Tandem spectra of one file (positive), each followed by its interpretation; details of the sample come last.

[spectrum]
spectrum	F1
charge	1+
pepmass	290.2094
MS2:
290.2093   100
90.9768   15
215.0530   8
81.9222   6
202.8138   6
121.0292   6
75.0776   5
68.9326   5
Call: Composition C16H29NNaO2+; not identified further. This ion alone may not settle the call. RT = 292 s

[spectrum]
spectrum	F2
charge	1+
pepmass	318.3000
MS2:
318.3003   100 "precursor"
270.2791   35 "C17H36NO+ (CH4O2 lost)"
111.1170   14 "C8H15+"
88.0758   12 "C4H10NO+"
107.0703   9 "C4H11O3+"
81.0700   9 "C6H9+"
69.0702   9 "C5H9+"
109.1015   9 "C8H13+"
122.0815   8 "C4H12NO3+"
271.2823   7
57.0704   7 "C4H9+"
90.9768   6
97.1012   6 "C7H13+"
89.0598   6
74.0603   6 "C3H8NO+"
97.0648   6 "C6H9O+"
115.0754   6 "C6H11O2+"
95.0855   5 "C7H11+"
64.9778   5
83.0856   5 "C6H11+"
58.0655   5 "C3H8N+"
101.0598   5 "C5H9O2+"
55.0547   5 "C4H7+"
139.1119   4 "C9H15O+"
155.0350   4
189.1160   4
168.0610   4
205.9129   4
Call: Tentative composition C18H40NO3+. (p = 0.87). RT = 292 s.
Candidates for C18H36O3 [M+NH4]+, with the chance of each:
- 0.07 2-hydroxyoctadecanoate, CCCCCCCCCCCCCCCCC(O)C(=O)O
- 0.05 methyl 12-hydroxyheptadecanoate, CCCCCC(O)CCCCCCCCCCC(=O)OC
- 0.88 something else

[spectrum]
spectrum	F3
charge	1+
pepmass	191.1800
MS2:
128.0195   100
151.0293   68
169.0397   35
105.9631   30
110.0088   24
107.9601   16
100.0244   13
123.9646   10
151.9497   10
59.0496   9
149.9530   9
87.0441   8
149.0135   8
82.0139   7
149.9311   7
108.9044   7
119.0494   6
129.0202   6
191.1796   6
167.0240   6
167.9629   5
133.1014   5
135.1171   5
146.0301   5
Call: Tentative composition C14H23+. This scan alone may not settle the call. Some main peaks are unassigned, so the spectrum may be mixed. RT = 293 s

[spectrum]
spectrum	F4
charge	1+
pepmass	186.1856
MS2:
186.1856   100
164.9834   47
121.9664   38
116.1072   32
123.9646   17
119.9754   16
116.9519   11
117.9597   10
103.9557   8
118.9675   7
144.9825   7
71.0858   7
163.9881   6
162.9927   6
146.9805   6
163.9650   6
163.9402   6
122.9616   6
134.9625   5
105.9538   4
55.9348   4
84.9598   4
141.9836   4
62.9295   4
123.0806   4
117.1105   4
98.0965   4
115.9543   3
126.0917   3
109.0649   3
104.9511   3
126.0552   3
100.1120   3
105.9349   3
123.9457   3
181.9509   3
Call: Reads as inorganic or metal-containing ion. (p = 0.80). RT = 296 s

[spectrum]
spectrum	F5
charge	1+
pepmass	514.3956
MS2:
89.0598   100 "C4H9O2+"
133.0862   56 "C6H13O3+"
177.1127   19 "C8H17O4+"
90.9768   15
134.0896   9
71.0860   9 "C5H11+"
105.0700   9 "C8H9+"
85.1014   8 "C6H13+"
283.1734   7
123.0811   7 "C8H11O+"
241.0332   7
103.9249   7
305.1165   7
117.9815   6
226.9521   6
179.9790   6
230.9330   6
158.9641   6
171.8228   5
57.0705   5 "C4H9+"
53.0541   5
Call: Tentatively CCCCCCCCCOCCOCCOCCOCCOCCOCCOCCOCCO (C25H52O9, [M+NH4]+). (p = 0.52). RT = 297 s.
Candidates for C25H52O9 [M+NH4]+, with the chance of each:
- 0.52 CCCCCCCCCOCCOCCOCCOCCOCCOCCOCCOCCO
- 0.48 something else

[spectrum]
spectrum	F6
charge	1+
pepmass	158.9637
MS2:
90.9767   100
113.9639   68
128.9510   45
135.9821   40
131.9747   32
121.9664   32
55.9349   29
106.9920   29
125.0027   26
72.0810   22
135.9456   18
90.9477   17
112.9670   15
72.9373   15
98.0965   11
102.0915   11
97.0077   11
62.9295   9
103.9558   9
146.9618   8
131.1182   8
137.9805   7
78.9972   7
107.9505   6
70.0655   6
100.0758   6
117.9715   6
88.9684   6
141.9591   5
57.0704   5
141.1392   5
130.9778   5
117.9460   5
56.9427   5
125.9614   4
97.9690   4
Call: Formula: undetermined. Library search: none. RT = 298 s

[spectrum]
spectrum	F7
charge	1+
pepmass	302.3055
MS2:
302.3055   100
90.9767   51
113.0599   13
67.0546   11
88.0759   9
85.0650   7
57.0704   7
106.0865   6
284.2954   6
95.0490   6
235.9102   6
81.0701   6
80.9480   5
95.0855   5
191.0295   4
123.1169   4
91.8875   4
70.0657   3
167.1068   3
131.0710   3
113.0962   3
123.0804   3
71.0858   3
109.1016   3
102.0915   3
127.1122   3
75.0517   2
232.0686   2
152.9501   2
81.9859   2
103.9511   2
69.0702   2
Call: C18H40NO2+; most likely C18H39NO2 as [M+H]+. No structure assigned. RT = 298 s

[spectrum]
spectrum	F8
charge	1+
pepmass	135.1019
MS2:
73.0651   100 "C4H9O+ (C2H6O2 lost)"
89.0597   14 "C4H9O2+ (C2H6O lost)"
74.0685   4
Call: Tentatively 2-(2-Ethoxyethoxy)ethanol, CCOCCOCCO (C6H14O3, [M+H]+). This scan alone may not settle the call. (p = 0.63). RT = 299 s.
Candidates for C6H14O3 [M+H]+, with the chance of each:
- 0.63 2-(2-Ethoxyethoxy)ethanol, CCOCCOCCO
- 0.37 something else

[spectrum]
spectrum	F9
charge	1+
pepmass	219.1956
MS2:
89.0597   100
57.0704   71 "C4H9+"
90.9767   56
105.0336   42
55.0547   33 "C4H7+"
82.9450   31
57.0340   24 "C3H5O+"
101.0962   21 "C6H13O+"
163.0755   15
107.0704   13 "C4H11O3+"
198.0191   11
83.0856   11 "C6H11+"
145.1226   8 "C8H17O2+ (C4H10O lost)"
177.1276   6
Call: Tentatively 1-[2-(2-butoxyethoxy)ethoxy]butane, CCCCOCCOCCOCCCC (C12H26O3, [M+H]+). (p = 0.67). RT = 299 s.
Candidates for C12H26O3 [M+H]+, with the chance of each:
- 0.67 1-[2-(2-butoxyethoxy)ethoxy]butane, CCCCOCCOCCOCCCC
- 0.33 something else

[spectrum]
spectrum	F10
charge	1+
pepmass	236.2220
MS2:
89.0598   100
57.0704   42 "C4H9+"
219.1955   25 "C12H27O3+ (NH3 lost)"
145.1226   25
55.0548   25 "C4H7+"
101.0962   23 "C6H13O+"
107.0704   21 "C4H11O3+"
163.1328   20 "C8H19O3+ (C4H11N lost)"
83.0856   13 "C6H11+"
90.9766   11
189.8816   5
172.9778   5
87.0442   5 "C4H7O2+"
90.0633   4
123.0807   4
Call: Likely 1-[2-(2-butoxyethoxy)ethoxy]butane, CCCCOCCOCCOCCCC (C12H26O3, [M+NH4]+). (p = 0.75). RT = 300 s.
Candidates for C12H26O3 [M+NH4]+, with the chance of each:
- 0.75 1-[2-(2-butoxyethoxy)ethoxy]butane, CCCCOCCOCCOCCCC
- 0.25 something else

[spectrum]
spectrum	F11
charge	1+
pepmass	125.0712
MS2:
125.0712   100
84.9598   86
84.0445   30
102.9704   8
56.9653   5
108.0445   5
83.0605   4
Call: Tentative composition C6H9N2O+. RT = 300 s

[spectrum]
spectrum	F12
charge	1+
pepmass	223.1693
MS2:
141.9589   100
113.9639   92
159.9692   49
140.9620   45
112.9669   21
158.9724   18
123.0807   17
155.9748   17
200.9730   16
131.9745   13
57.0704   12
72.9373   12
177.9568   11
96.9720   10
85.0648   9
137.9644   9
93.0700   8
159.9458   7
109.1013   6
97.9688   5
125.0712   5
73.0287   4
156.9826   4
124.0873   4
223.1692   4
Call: C14H23O2+; most likely C14H22O2 as [M+H]+. No structure assigned. Some main peaks are unassigned, so the spectrum may be mixed. RT = 301 s

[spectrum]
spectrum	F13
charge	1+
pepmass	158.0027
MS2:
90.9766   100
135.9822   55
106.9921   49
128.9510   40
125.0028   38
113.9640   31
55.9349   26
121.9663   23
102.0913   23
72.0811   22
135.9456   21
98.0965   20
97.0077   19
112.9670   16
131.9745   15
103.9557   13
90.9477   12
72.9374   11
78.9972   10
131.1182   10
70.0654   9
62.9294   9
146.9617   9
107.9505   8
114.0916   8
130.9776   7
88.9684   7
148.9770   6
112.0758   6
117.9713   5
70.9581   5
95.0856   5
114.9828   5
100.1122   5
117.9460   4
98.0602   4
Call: Formula: undetermined. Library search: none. RT = 301 s

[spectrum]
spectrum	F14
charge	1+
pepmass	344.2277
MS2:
89.0598   100 "C4H9O2+"
90.9766   46
95.0856   43 "C7H11+"
133.0862   37 "C6H13O3+"
81.0700   28 "C6H9+"
69.0702   23 "C5H9+"
109.1013   21 "C8H13+"
83.0857   18 "C6H11+"
67.0546   18 "C5H7+"
97.1012   18 "C7H13+"
57.0703   15 "C4H9+"
121.1014   14 "C9H13+"
80.9480   14
91.8886   14
95.0159   13
98.9843   12
97.0649   12 "C6H9O+"
55.0547   11 "C4H7+"
327.2014   11 "C14H31O8+ (NH3 lost)"
107.0856   11 "C8H11+"
161.1324   10 "C12H17+"
99.0440   10 "C5H7O2+"
291.2682   10
123.0805   10 "C8H11O+"
71.0858   10 "C5H11+"
111.1169   10 "C8H15+"
64.9777   9
303.1538   9
113.0597   8 "C6H9O2+"
310.1495   7
93.0699   7 "C7H9+"
149.1328   7 "C11H17+"
147.0378   7
85.1012   7 "C6H13+"
166.0300   7
135.1170   7 "C10H15+"
Call: Tentative composition C14H34NO8+. (p = 0.69). RT = 301 s.
Candidates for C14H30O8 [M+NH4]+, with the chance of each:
- 0.30 heptaethylene glycol, OCCOCCOCCOCCOCCOCCOCCO
- 0.70 something else

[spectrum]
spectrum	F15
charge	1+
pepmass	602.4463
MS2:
89.0597   100 "C4H9O2+"
133.0862   40 "C6H13O3+"
71.0859   34 "C5H11+"
85.1014   17 "C6H13+"
91.8881   14
57.0704   13 "C4H9+"
177.1127   12 "C8H17O4+"
73.0651   10 "C4H9O+"
177.1278   9 "C12H17O+"
69.0702   7 "C5H9+"
87.0443   5 "C4H7O2+"
599.0760   5
207.1021   5 "C12H15O3+"
444.7903   5
378.6993   4
68.9493   4
90.0631   4
254.1304   4
119.0946   4
262.9225   4
Call: Tentatively CCCCCCCCCOCCOCCOCCOCCOCCOCCOCCOCCOCCOCCO (C29H60O11, [M+NH4]+). (p = 0.57). RT = 301 s.
Candidates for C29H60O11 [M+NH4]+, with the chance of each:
- 0.57 CCCCCCCCCOCCOCCOCCOCCOCCOCCOCCOCCOCCOCCO
- 0.43 something else

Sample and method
Acquired on: Q Exactive
Study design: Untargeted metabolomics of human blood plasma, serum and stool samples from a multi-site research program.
This injection: run type: blank
Project: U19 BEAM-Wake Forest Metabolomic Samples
